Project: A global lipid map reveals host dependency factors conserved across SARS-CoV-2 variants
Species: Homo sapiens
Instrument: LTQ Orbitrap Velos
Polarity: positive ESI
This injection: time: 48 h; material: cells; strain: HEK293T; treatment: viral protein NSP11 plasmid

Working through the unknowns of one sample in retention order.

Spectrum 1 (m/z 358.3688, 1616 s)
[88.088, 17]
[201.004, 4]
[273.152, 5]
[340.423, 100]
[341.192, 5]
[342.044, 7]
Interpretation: Ion formula C22H48NO2+; adduct and structure open.

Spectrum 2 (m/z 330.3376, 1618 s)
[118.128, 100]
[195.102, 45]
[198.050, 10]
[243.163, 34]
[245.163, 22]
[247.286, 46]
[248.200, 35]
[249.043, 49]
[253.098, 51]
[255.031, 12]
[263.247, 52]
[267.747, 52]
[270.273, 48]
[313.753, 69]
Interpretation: Tentative composition C20H44NO2+. Much of the strong signal is not assigned to this ion.

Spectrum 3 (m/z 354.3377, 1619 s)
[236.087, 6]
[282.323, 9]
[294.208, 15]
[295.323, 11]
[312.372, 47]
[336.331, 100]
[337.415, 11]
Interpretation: Tentative composition C22H44NO2+.

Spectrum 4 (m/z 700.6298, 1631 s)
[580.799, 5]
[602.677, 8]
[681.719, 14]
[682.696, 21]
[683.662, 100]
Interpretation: Tentative composition C42H86NO4S+. This ion alone may not settle the call. Much of the strong signal is not assigned to this ion.

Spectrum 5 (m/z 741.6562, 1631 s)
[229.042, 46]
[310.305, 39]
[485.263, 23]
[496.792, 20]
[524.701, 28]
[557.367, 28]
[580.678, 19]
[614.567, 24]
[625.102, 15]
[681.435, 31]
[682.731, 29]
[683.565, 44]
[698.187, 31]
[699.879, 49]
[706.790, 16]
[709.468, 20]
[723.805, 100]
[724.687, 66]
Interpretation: Tentative composition C44H89N2O4S+. This ion alone may not settle the call.

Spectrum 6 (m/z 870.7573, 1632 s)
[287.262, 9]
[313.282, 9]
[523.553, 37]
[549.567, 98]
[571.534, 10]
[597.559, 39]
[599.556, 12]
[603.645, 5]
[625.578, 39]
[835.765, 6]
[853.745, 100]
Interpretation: Tentative composition C55H100NO6+.

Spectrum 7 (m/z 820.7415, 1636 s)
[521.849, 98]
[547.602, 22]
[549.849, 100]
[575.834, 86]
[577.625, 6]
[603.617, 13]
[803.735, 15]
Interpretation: Ion formula C51H98NO6+; adduct and structure open. This scan alone may not settle the call. Much of the strong signal is not assigned to this ion.

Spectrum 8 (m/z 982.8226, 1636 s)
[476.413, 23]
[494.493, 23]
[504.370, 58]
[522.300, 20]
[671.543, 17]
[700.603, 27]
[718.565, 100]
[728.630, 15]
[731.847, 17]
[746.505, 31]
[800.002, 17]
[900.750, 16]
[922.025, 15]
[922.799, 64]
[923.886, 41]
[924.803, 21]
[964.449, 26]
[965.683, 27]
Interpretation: Tentative composition C58H113NO8P+. This ion alone may not settle the call.

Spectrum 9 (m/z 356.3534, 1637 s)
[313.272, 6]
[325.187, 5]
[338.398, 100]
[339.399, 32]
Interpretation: Ion formula C22H46NO2+; adduct and structure open. Much of the strong signal is not assigned to this ion.

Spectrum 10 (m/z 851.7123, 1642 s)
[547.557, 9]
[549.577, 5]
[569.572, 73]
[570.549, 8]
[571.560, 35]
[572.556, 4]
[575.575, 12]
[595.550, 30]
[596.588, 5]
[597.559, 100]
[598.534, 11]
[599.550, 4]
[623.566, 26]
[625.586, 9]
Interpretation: Ion formula C53H96NaO6+; adduct and structure open. This scan alone may not settle the call.

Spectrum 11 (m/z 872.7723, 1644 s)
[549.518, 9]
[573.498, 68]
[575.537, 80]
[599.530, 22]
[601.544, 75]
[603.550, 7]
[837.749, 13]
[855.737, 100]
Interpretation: Ion formula C55H102NO6+; adduct and structure open.

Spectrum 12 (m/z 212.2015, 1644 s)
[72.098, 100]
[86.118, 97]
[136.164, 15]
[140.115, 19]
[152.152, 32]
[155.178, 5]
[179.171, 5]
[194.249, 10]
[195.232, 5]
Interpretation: Tentative composition C13H26NO+. Much of the strong signal is not assigned to this ion.

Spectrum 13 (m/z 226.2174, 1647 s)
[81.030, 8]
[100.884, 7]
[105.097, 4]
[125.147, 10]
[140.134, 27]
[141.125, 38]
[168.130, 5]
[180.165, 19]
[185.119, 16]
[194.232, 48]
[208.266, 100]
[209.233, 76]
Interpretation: Tentative composition C14H28NO+. This scan alone may not settle the call. Much of the strong signal is not assigned to this ion.

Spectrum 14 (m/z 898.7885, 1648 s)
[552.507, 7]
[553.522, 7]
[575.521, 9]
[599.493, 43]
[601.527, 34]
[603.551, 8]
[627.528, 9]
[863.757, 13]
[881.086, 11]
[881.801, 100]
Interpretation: Ion formula C57H104NO6+; adduct and structure open. Much of the strong signal is not assigned to this ion.

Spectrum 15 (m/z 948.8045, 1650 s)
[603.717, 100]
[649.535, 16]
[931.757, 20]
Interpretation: Tentative composition C61H106NO6+.

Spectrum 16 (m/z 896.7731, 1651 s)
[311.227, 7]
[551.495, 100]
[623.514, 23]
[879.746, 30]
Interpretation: Ion formula C57H102NO6+; adduct and structure open.

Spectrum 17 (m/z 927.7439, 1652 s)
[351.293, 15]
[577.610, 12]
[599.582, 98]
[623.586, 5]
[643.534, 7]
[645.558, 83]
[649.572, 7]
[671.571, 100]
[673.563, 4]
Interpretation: Ion formula C59H100NaO6+; adduct and structure open. This scan alone may not settle the call.

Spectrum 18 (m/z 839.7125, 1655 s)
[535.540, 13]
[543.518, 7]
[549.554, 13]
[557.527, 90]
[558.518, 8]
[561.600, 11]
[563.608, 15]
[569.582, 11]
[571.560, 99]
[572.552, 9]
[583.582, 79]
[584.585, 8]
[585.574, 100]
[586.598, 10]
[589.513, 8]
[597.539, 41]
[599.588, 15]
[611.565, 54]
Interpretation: Tentative composition C52H96NaO6+. This ion alone may not settle the call.

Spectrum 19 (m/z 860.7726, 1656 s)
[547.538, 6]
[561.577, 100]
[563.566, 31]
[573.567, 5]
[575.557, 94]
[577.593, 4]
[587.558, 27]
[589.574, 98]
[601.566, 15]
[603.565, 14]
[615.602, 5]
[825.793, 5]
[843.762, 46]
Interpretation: Tentative composition C54H102NO6+. This scan alone may not settle the call.

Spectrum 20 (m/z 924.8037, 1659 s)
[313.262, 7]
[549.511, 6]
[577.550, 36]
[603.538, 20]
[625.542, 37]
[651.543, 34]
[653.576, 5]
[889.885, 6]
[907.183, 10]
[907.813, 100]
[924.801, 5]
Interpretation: Ion formula C59H106NO6+; adduct and structure open.

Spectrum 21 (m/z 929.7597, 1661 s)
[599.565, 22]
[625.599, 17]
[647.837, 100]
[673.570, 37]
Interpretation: Ion formula C59H102NaO6+; adduct and structure open. This scan alone may not settle the call.

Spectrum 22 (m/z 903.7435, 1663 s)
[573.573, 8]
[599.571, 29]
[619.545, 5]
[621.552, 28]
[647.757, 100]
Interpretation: Ion formula C57H100NaO6+; adduct and structure open. This scan alone may not settle the call. Much of the strong signal is not assigned to this ion.

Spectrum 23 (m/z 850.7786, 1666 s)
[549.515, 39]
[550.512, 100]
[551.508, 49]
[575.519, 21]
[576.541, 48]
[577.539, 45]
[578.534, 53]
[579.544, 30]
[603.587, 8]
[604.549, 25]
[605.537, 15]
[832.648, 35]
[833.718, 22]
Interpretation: Ion formula C53H102NO6+; adduct and structure open. What was isolated is the M+2 isotope of that ion.

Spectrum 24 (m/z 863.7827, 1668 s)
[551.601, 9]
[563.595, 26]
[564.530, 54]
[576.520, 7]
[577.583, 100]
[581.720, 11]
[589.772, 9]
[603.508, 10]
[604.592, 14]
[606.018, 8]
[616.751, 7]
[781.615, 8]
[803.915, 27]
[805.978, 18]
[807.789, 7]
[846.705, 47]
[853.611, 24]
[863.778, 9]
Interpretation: Tentative composition C53H103N2O6+. This ion alone may not settle the call.

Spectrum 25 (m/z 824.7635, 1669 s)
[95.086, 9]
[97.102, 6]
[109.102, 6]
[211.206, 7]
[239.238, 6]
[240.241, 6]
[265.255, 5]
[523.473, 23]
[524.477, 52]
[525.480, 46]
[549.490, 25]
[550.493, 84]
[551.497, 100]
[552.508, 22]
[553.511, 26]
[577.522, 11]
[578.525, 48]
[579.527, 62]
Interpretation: Fragments with one fitting formula: 109.102 C8H13+, 97.102 C7H13+, 95.086 C7H11+.
